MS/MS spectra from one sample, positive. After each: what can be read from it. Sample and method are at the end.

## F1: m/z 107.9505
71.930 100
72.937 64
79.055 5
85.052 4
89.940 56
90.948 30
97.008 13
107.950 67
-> Reads as inorganic or metal-containing ion. RT 12.4 min.

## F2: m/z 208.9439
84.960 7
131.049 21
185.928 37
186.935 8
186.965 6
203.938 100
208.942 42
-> Reads as inorganic or metal-containing ion. RT 12.3 min.

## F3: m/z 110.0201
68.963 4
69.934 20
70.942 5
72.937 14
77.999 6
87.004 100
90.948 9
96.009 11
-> Probably not a sample metabolite as such: magnesium adduct ion, MgC2H4N3O+. A better scan would help confirm this. RT 12.4 min.

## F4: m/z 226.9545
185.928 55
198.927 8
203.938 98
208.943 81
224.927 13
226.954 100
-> Reads as inorganic or metal-containing ion. RT 12.3 min.

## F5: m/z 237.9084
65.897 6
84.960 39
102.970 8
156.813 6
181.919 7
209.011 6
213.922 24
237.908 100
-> Reads as inorganic or metal-containing ion. RT 12.4 min.

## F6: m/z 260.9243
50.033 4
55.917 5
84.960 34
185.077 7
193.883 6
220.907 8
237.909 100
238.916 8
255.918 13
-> Reads as inorganic or metal-containing ion. RT 12.3 min.

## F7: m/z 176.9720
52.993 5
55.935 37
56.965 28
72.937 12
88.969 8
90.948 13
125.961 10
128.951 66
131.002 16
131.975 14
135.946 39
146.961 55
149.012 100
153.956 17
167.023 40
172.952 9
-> Reads as inorganic or metal-containing ion. RT 12.4 min.

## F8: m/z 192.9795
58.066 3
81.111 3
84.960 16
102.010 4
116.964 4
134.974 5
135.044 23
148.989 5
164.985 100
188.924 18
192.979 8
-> Reads as inorganic or metal-containing ion. RT 12.4 min.

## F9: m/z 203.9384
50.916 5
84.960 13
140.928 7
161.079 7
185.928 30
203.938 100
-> Reads as inorganic or metal-containing ion. RT 12.4 min.

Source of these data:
Organism: Rattus
Instrument: Q Exactive
Preparation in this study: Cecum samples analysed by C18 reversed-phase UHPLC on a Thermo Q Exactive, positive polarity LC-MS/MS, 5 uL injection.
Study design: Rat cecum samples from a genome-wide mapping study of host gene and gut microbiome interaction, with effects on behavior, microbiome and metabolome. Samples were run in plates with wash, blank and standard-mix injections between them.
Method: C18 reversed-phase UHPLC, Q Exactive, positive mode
Material: standard mix
Run type: standard
Data set: SEED - Rat Cecum
Accession: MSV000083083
